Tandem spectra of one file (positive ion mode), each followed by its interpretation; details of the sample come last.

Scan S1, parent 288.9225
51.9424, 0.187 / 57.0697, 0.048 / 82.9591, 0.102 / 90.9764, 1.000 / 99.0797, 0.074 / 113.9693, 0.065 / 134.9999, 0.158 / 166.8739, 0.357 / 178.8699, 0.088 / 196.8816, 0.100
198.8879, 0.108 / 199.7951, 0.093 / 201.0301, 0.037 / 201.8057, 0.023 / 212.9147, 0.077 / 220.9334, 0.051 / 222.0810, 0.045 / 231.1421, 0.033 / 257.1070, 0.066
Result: Reads as inorganic or metal-containing ion. Confidence 0.65.

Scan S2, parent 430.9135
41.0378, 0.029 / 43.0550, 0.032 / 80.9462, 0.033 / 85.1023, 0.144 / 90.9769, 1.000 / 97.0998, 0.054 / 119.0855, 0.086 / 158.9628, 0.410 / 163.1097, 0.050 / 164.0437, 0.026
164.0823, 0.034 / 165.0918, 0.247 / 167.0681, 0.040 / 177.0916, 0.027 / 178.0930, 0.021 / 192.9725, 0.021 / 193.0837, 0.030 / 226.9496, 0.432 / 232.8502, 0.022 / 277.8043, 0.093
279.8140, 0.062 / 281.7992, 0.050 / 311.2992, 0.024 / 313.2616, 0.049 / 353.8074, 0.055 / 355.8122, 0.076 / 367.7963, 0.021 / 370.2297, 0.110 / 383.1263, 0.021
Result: Probably not a sample metabolite as such: salt cluster ion, C6H6O12Na7+. Confidence 0.84.

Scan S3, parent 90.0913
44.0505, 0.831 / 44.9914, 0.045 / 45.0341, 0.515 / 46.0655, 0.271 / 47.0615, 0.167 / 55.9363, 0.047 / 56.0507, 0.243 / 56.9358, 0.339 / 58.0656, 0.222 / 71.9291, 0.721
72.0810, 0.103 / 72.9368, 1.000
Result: Best ion formula, uncertain: C4H12NO+. This spectrum alone may not be enough to confirm it. Some main peaks are unassigned, so the spectrum may be mixed.

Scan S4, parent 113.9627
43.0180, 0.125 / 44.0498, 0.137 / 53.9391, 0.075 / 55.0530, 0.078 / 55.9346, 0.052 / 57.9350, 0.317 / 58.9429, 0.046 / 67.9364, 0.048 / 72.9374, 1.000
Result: Reads as inorganic or metal-containing ion. Confidence 0.80.

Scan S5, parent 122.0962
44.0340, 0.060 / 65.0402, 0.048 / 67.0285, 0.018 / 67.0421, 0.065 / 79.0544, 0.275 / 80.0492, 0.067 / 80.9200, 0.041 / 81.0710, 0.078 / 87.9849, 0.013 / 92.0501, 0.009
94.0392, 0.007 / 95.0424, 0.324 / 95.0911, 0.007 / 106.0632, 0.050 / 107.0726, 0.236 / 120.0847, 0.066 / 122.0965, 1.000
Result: Ion C8H12N+, likely [M+H]+ of C8H11N; structure open.

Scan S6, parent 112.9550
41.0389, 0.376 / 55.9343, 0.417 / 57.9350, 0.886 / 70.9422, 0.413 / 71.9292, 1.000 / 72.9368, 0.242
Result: Reads as inorganic or metal-containing ion. Confidence 0.80.

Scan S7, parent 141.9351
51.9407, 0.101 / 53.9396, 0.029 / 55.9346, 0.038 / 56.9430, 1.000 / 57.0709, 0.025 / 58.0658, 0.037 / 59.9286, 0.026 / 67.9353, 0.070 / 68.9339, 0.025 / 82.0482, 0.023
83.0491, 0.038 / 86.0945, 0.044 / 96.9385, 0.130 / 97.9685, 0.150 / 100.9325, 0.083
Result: Reads as inorganic or metal-containing ion. Confidence 0.80.

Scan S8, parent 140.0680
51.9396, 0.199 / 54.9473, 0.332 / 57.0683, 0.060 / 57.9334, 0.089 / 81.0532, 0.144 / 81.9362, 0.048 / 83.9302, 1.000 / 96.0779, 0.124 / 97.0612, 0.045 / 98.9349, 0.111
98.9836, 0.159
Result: Reads as inorganic or metal-containing ion. Confidence 0.80.

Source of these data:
Species: Homo sapiens
Instrument: 6545 Q-TOF LC/MS
Title: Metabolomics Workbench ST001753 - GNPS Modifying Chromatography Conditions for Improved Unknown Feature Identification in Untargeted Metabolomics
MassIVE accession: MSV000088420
